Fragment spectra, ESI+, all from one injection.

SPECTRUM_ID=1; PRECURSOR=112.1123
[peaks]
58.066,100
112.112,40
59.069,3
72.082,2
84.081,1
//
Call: Best ion formula, uncertain: C7H14N+. The call may need more than this one scan. (p = 0.61). Eluted at 1942 s.
Peak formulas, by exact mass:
  58.066 C3H8N+
  112.112 C7H14N+ precursor
Ranked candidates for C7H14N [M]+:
  1,1-dimethyl-3,6-dihydro-2H-pyridin-1-ium, C[N+]1(C)CC=CCC1 22%
  other 78%

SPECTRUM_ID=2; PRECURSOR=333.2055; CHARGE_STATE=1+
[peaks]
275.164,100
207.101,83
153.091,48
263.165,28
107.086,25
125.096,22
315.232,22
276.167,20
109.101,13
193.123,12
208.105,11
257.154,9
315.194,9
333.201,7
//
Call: [M+H]+ of C20H28O4; a weak lead is Cannabichromanon, CCCCCc1cc(O)c2c(c1)OC(C)(C)C(CCC(C)=O)C2=O or something close to it. Class: Benzopyrans. (p = 0.52). Eluted at 2163 s.
Peak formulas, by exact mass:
  107.086 C8H11+
  109.101 C8H13+
  125.096 C8H13O+
  153.091 C9H13O2+
  193.123 C12H17O2+
  207.101 C12H15O3+
  257.154 C17H21O2+
  263.165 C16H23O3+
  275.164 C17H23O3+
Ranked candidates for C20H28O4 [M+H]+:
  Cannabichromanon, CCCCCc1cc(O)c2c(c1)OC(C)(C)C(CCC(C)=O)C2=O 33%
  other 67%

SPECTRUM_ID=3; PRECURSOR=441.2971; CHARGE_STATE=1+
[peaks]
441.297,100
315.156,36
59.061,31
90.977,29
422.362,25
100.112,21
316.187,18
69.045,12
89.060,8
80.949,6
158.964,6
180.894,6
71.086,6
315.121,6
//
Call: [M+Na]+ of C26H42O4; a weak lead is Diisononyl phthalate, CC(C)CCCCCCOC(=O)c1ccccc1C(=O)OCCCCCCC(C)C or something close to it. Eluted at 2164 s.

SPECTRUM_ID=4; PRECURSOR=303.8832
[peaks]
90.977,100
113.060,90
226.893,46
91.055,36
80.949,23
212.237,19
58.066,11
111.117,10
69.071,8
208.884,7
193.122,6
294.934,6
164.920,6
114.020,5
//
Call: Low-mass fragments fit 91.055 C7H7+. Commonly read as 91.055 (benzyl or tropylium), though other structures fit. Eluted at 2196 s.

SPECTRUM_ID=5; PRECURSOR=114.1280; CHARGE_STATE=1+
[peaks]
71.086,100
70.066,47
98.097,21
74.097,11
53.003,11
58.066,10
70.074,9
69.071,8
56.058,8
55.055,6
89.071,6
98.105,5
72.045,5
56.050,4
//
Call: Best ion formula, uncertain: C7H16N+. (p = 0.67). Eluted at 2207 s.
Peak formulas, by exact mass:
  55.055 C4H7+
  56.050 C3H6N+
  58.066 C3H8N+
  69.071 C5H9+
  70.066 C4H8N+
  71.086 C5H11+
  74.097 C4H12N+
  98.097 C6H12N+

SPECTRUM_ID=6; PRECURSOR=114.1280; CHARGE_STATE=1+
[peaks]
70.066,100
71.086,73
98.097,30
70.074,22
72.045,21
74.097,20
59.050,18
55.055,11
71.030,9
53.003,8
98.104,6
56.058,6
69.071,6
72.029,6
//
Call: Best ion formula, uncertain: C7H16N+. (p = 0.67). Eluted at 2302 s.
Peak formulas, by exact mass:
  55.055 C4H7+
  69.071 C5H9+
  70.066 C4H8N+
  71.086 C5H11+
  74.097 C4H12N+
  98.097 C6H12N+

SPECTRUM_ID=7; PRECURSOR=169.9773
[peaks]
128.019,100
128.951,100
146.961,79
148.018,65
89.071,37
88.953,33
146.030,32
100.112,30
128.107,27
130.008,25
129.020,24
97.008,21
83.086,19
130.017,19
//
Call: Unknown. Eluted at 2372 s.

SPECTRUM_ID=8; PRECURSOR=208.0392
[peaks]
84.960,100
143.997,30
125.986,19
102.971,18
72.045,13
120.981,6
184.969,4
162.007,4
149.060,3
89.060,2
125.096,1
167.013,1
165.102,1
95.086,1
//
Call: Likely calcium adduct ion: CaC7H10N3O2+. (p = 0.80). Eluted at 2440 s.

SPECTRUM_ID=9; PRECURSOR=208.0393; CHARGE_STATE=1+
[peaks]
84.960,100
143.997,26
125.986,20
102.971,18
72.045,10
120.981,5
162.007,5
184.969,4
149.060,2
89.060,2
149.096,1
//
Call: Likely calcium adduct ion: CaC7H10N3O2+. (p = 0.80). Eluted at 2478 s.

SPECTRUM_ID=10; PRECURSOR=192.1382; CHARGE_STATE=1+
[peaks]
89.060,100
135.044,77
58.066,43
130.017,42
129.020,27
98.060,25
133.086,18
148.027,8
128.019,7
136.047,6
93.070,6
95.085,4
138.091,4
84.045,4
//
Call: Low-mass fragments fit 98.060 C5H8NO+, 93.070 C7H9+. Eluted at 2557 s.

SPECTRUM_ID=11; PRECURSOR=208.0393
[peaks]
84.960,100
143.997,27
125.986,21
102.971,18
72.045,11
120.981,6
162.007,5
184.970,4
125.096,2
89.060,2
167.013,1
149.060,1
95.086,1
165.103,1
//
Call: Likely calcium adduct ion: CaC7H10N3O2+. (p = 0.80). Eluted at 2566 s.

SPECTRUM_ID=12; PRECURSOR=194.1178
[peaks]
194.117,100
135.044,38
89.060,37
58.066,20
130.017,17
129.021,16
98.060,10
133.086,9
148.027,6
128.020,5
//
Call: Precursor loses C3H9N to 135.044. Low-mass fragments fit 98.060 C5H8NO+. Eluted at 2566 s.

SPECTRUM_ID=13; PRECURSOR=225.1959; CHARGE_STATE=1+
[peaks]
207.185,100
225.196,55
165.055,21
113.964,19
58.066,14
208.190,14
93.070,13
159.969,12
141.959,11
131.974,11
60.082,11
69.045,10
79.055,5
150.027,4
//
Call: Likely formula C13H24N2O ([M+H]+, ion C13H25N2O+). A better scan would help confirm this. (p = 0.77). Eluted at 2571 s.
Peak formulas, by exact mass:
  58.066 C3H8N+
  60.082 C3H10N+
  69.045 C3H5N2+
  79.055 C6H7+
  93.070 C7H9+
  207.185 C13H23N2+
  225.196 C13H25N2O+ precursor
Ranked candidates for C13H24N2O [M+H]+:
  1-(1H-imidazol-2-yl)decan-1-ol, CCCCCCCCCC(O)c1ncc[nH]1 22%
  1-(1H-imidazol-2-yl)decan-2-ol, CCCCCCCCC(O)Cc1ncc[nH]1 8%
  other 70%

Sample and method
Species named by the depositors: Water
This injection: method: in-house method, reversed-phase LC-HRMS; material: drinking water passive sampler extract
Keywords: Network
MassIVE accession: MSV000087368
